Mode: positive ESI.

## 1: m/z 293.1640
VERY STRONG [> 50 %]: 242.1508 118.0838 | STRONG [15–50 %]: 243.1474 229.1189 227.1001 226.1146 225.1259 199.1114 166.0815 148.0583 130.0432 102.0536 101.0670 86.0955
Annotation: Small ions: 102.0536 C4H8NO2+, 86.0955 C5H12N+. Often a marker: 86.0955 (leucine or isoleucine immonium); isomers are possible. No formula scored well. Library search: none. Retention 140 s.

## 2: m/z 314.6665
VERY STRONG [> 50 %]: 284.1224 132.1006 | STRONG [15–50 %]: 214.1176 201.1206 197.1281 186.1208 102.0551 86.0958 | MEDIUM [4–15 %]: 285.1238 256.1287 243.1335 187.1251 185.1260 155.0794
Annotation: Small ions: 102.0551 C4H8NO2+, 86.0958 C5H12N+. Often a marker: 86.0958 (leucine or isoleucine immonium); isomers are possible. No formula scored well. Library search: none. Retention 145 s.

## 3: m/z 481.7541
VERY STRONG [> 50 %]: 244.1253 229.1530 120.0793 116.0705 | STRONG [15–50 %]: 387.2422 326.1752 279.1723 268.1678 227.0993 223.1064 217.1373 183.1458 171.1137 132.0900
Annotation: Small ions: 116.0705 C5H10NO2+. No formula scored well. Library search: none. Retention 222 s.

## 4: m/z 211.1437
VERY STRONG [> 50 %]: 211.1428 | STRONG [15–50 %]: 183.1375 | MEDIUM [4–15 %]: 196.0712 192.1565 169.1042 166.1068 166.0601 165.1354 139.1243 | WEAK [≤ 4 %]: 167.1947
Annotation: Ion formula probably C11H19N2O2+. This scan alone may not settle the call. Retention 246 s.

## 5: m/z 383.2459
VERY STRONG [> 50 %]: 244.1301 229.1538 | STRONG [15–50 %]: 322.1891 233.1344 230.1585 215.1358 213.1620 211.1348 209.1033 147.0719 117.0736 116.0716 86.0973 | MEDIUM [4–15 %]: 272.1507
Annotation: Small ions: 116.0716 C5H10NO2+, 86.0973 C5H12N+. Often a marker: 86.0973 (leucine or isoleucine immonium); isomers are possible. No formula scored well. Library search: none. Retention 192 s.

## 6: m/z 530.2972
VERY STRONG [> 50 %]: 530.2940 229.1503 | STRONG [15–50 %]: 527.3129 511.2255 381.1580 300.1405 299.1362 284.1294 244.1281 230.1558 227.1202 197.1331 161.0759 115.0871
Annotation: Small ions: 115.0871 C5H11N2O+. No formula scored well. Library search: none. Retention 253 s.

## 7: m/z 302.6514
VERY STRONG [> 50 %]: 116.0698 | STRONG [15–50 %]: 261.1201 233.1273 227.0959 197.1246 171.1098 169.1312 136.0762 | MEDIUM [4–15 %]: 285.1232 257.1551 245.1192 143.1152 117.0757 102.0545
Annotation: Small ions: 102.0545 C4H8NO2+. No formula scored well. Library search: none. Retention 143 s.

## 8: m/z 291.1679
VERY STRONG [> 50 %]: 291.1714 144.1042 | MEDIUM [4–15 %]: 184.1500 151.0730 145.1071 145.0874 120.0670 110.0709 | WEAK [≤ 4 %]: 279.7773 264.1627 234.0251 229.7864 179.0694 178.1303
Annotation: The ion is C16H23N2O3+. This scan alone may not settle the call. Much of the strong signal is not assigned to this ion. Retention 205 s.

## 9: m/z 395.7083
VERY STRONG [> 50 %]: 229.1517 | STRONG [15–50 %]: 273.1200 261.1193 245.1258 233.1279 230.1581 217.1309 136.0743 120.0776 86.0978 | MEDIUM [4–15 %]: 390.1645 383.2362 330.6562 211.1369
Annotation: Small ions: 86.0978 C5H12N+. Often a marker: 86.0978 (leucine or isoleucine immonium); isomers are possible. No formula scored well. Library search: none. Retention 202 s.

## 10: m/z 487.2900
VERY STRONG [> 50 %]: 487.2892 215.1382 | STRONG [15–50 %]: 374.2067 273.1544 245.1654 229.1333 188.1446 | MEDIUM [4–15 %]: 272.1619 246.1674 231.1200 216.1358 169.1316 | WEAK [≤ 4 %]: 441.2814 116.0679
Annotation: Ion formula probably C26H39N4O5+. (p = 0.75). Retention 226 s.
Peak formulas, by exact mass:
m/z 169.1316 C9H17N2O+
m/z 188.1446 C13H18N+
m/z 215.1382 C10H19N2O3+
m/z 229.1333 C14H17N2O+
m/z 231.1200 C11H19O5+
m/z 245.1654 C15H21N2O+
m/z 273.1544 C11H21N4O4+
m/z 441.2814 C25H37N4O3+ loss of CH2O2
m/z 487.2892 C26H39N4O5+ (precursor)

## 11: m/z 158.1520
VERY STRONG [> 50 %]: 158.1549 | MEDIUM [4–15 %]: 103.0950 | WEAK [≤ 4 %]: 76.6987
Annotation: The ion is C9H20NO+. This scan alone may not settle the call. Retention 263 s.

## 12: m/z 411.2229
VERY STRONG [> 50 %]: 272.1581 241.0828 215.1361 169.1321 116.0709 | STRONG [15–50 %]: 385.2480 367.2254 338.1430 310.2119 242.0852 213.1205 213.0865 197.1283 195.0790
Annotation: Small ions: 116.0709 C5H10NO2+. No formula scored well. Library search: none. Retention 195 s.

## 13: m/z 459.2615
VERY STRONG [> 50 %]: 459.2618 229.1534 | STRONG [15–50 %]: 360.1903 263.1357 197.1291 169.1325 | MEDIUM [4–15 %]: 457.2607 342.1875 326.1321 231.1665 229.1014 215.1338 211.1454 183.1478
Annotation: Ion formula probably C21H39N4O5S+. (p = 0.56). Retention 167 s.
Peak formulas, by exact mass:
m/z 169.1325 C9H17N2O+
m/z 183.1478 C10H19N2O+
m/z 197.1291 C10H17N2O2+
m/z 229.1534 C11H21N2O3+
m/z 459.2618 C21H39N4O5S+ (precursor)

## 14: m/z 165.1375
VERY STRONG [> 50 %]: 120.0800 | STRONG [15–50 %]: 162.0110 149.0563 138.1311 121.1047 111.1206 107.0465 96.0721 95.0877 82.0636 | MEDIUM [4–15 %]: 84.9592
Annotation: Ion formula probably C10H17N2+. This scan alone may not settle the call. Much of the strong signal is not assigned to this ion. Retention 257 s.

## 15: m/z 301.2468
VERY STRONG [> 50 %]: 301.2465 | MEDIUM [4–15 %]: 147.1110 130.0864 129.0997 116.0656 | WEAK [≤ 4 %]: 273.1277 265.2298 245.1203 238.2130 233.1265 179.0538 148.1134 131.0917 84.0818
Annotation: Ion formula probably C16H33N2O3+. Retention 231 s.

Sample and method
Species: Staphylococcus epidermidis
Instrument: maXis
Material: bacterial culture supernatant extract
Extract: methanol
Setting: healthy human skin isolate
Medium: Tryptic Soy Broth
Project: Staphylococcus healthy skin isolates
Repository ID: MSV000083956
